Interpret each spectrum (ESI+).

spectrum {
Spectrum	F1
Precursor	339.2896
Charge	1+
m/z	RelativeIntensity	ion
95.086	125	C7H11+
97.101	119	C7H13+
109.101	87	C8H13+
111.117	50	C8H15+
121.101	96	C9H13+
135.117	96	C10H15+
149.133	54	C11H17+
247.242	44	C18H31+ (loss of C3H8O3)
265.253	55	C18H33O+ (loss of C3H6O2)
339.290	1000	C21H39O3+ precursor
}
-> Ion C21H39O3+, likely [M+H-H2O]+ of C21H40O4; structure open. Eluted at 16.1 min.

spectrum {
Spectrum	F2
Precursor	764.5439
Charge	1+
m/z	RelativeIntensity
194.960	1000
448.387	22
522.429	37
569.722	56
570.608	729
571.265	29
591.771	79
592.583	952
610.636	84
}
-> Best ion formula, uncertain: C40H79NO10P+. This scan alone may not settle the call. Some main peaks are unassigned, so the spectrum may be mixed. Eluted at 16.2 min.

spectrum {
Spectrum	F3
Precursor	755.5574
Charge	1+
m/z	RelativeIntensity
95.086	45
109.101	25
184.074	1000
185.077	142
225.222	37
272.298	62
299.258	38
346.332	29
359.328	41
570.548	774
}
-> Candidate ion formulas, none certain: C45H75N2O7+, score 0.16. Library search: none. Eluted at 16.3 min.

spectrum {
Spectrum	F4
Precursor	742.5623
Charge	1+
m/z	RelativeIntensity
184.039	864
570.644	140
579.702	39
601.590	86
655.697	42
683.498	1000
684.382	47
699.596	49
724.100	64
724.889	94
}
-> Best ion formula, uncertain: C45H76NO7+. Some main peaks are unassigned, so the spectrum may be mixed. Eluted at 16.3 min.

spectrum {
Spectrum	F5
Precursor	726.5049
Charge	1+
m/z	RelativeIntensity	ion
146.982	1000	C2H5NaO4P+
413.207	31
439.222	30
521.457	449	C33H61O4+
543.439	629	C33H60NaO4+
667.432	243	C35H65NaO8P+ (loss of C3H9N)
726.506	102	C38H74NNaO8P+ precursor
}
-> Ion C38H74NNaO8P+, likely [M+Na]+ of C38H74NO8P; structure open. Class: Glycerophospholipids. Eluted at 16.4 min.

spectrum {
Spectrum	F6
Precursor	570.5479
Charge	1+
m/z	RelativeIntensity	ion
95.086	286	C7H11+
97.102	83	C7H13+
109.101	154	C8H13+
121.101	116	C9H13+
123.117	88	C9H15+
135.117	109	C10H15+
225.222	167	C15H29O+
254.286	77
272.297	174
570.548	1000	C35H72NO4+ precursor
}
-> Best ion formula, uncertain: C35H72NO4+. This scan alone may not settle the call. Eluted at 16.5 min.

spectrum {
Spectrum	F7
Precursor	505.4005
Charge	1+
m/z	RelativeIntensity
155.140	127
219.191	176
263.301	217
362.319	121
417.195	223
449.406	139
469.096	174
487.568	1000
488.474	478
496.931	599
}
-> Best ion formula, uncertain: C30H53N2O4+. This scan alone may not settle the call. Some main peaks are unassigned, so the spectrum may be mixed. Eluted at 16.5 min.

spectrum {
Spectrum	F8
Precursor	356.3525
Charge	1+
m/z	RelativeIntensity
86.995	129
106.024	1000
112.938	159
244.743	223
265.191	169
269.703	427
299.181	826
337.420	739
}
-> Composition C22H46NO2+; not identified further. Some main peaks are unassigned, so the spectrum may be mixed. Eluted at 16.7 min.

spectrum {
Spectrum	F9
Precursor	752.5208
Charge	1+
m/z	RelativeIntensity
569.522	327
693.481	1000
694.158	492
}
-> Composition C40H76NNaO8P+; not identified further. This scan alone may not settle the call. Eluted at 16.7 min.

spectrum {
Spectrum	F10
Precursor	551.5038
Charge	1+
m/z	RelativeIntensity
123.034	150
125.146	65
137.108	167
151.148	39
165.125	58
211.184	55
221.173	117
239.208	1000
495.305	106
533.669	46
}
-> Best ion formula, uncertain: C35H67O4+. This scan alone may not settle the call. Some main peaks are unassigned, so the spectrum may be mixed. Eluted at 16.7 min.

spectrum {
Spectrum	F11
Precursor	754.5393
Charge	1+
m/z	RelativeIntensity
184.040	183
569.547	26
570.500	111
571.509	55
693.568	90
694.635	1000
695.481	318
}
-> Best ion formula, uncertain: C42H77NO8P+. Some main peaks are unassigned, so the spectrum may be mixed. Eluted at 16.7 min.

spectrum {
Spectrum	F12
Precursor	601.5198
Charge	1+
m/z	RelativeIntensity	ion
93.070	330	C7H9+
95.086	456	C7H11+
97.101	147	C7H13+
107.086	248	C8H11+
109.101	278	C8H13+
121.101	248	C9H13+
135.117	150	C10H15+
205.195	171	C15H25+
313.274	1000	C19H37O3+
601.520	562	C39H69O4+ precursor
}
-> Best ion formula, uncertain: C39H69O4+. Eluted at 16.7 min.

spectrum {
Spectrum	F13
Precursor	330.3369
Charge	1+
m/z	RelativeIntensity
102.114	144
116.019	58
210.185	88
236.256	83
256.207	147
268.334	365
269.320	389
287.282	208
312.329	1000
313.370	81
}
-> Best ion formula, uncertain: C20H44NO2+. Eluted at 16.8 min.

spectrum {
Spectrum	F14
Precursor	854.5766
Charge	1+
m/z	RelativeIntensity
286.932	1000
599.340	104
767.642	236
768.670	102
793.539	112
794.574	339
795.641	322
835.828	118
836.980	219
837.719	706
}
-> Best ion formula, uncertain: C43H85NO13P+. Eluted at 16.8 min.

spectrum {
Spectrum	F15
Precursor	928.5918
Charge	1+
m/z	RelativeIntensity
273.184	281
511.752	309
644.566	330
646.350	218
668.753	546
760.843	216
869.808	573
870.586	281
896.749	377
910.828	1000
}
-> Best ion formula, uncertain: C49H87NO13P+. Eluted at 16.9 min.

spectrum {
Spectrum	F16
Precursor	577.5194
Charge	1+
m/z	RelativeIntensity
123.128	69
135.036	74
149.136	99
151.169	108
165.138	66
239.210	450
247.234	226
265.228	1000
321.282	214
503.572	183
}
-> Best ion formula, uncertain: C37H69O4+. This scan alone may not settle the call. Some main peaks are unassigned, so the spectrum may be mixed. Eluted at 16.9 min.

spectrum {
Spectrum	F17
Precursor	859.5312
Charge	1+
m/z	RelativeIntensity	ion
283.145	1000	C13H25NaO3P+
577.537	207
599.526	199	C36H71O6+
617.508	29
673.575	28
}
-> Best ion formula, uncertain: C43H81NaO13P+. This scan alone may not settle the call. Eluted at 17.0 min.

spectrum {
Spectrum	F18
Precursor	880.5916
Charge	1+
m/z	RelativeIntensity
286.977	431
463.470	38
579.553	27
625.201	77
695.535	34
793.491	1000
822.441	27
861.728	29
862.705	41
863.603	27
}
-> Best ion formula, uncertain: C45H87NO13P+. This scan alone may not settle the call. Eluted at 17.0 min.

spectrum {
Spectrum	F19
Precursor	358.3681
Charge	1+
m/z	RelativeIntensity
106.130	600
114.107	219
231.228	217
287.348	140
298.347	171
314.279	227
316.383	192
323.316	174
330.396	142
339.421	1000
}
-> Best ion formula, uncertain: C22H48NO2+. Some main peaks are unassigned, so the spectrum may be mixed. Eluted at 17.0 min.

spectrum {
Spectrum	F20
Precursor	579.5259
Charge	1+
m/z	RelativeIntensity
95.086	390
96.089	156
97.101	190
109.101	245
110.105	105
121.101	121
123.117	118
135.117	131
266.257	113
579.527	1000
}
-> Low-mass fragments fit 135.117 C10H15+, 123.117 C9H15+, 121.101 C9H13+, 109.101 C8H13+, 97.101 C7H13+, 95.086 C7H11+. Formula: undetermined. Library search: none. Eluted at 17.0 min.

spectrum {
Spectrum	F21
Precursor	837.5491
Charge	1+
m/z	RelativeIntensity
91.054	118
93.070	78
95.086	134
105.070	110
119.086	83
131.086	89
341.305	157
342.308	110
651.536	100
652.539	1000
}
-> Composition C46H79NO10P+; not identified further. The selected precursor is its M+1 isotope peak. Eluted at 17.0 min.

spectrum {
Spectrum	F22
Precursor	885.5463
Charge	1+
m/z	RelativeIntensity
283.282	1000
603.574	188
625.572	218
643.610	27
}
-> Best ion formula, uncertain: C45H83NaO13P+. This scan alone may not settle the call. Some main peaks are unassigned, so the spectrum may be mixed. Eluted at 17.1 min.

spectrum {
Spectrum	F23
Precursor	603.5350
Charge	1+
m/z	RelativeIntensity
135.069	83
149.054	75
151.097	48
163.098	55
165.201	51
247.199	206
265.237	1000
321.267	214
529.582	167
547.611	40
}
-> Composition C39H71O4+; not identified further. This scan alone may not settle the call. Some main peaks are unassigned, so the spectrum may be mixed. Eluted at 17.1 min.

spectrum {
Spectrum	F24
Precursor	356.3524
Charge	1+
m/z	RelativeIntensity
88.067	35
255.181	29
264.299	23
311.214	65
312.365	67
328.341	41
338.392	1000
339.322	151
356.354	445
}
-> Best ion formula, uncertain: C22H46NO2+. Some main peaks are unassigned, so the spectrum may be mixed. Eluted at 17.1 min.

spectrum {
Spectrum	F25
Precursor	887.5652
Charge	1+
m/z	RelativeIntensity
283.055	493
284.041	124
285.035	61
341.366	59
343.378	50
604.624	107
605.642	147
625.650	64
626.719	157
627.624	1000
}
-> Best ion formula, uncertain: C47H84O13P+. This scan alone may not settle the call. Some main peaks are unassigned, so the spectrum may be mixed. Eluted at 17.2 min.

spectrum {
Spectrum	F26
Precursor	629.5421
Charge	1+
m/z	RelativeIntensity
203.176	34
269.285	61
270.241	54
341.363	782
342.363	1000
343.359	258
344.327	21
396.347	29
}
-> Best ion formula, uncertain: C41H71O4+. The selected precursor is its M+2 isotope peak. Eluted at 17.3 min.

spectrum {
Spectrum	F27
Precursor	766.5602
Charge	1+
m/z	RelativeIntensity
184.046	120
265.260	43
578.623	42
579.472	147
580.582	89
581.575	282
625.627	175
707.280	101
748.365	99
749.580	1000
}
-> Best ion formula, uncertain: C40H81NO10P+. Some main peaks are unassigned, so the spectrum may be mixed. Eluted at 17.3 min.

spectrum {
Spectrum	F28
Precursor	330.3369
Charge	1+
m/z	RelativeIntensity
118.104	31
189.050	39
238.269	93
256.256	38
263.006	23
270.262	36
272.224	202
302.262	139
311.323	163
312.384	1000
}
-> Best ion formula, uncertain: C20H44NO2+. Some main peaks are unassigned, so the spectrum may be mixed. Eluted at 17.5 min.

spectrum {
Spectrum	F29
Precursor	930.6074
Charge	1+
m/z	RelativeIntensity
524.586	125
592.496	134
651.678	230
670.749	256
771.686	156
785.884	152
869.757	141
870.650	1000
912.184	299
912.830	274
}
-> Best ion formula, uncertain: C49H89NO13P+. Some main peaks are unassigned, so the spectrum may be mixed. Eluted at 17.5 min.

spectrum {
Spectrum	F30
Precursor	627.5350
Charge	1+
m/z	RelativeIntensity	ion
91.054	186	C7H7+
93.070	157	C7H9+
95.086	444	C7H11+
105.070	187	C8H9+
109.101	257	C8H13+
119.086	244	C9H11+
133.101	177	C10H13+
203.180	230	C15H23+
341.306	1000	C21H41O3+
627.535	512	C41H71O4+ precursor
}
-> Best ion formula, uncertain: C41H71O4+. Eluted at 17.5 min.

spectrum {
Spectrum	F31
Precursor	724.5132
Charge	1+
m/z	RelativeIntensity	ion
184.073	1000	C5H15NO4P+
252.963	122
387.225	113
430.990	105
541.477	179
551.505	859	C35H67O4+
594.656	170
624.037	123
640.969	110
678.531	127
}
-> Best ion formula, uncertain: C37H75NO10P+. This scan alone may not settle the call. Eluted at 17.6 min.

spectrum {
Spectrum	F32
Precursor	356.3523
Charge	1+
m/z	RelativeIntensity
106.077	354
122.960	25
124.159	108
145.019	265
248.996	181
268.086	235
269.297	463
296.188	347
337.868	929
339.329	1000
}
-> Best ion formula, uncertain: C22H46NO2+. Eluted at 17.6 min.

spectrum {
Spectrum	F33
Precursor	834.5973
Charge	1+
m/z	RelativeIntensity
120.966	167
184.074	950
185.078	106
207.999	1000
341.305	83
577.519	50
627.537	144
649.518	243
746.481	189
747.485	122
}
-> Best ion formula, uncertain: C48H85NO8P+. Eluted at 17.7 min.

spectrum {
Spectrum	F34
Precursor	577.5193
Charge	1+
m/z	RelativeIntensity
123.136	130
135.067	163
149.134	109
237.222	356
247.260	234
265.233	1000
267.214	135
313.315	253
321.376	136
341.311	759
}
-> Best ion formula, uncertain: C37H69O4+. Some main peaks are unassigned, so the spectrum may be mixed. Eluted at 17.7 min.

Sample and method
Sample origin: Homo sapiens
Mass spectrometer: LTQ Orbitrap Velos
Study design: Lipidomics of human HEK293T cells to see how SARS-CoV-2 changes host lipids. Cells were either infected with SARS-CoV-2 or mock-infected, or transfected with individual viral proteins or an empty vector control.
Strain: HEK293T
Treatment: viral protein N plasmid
Material: cells
Time: 48 h
Dataset: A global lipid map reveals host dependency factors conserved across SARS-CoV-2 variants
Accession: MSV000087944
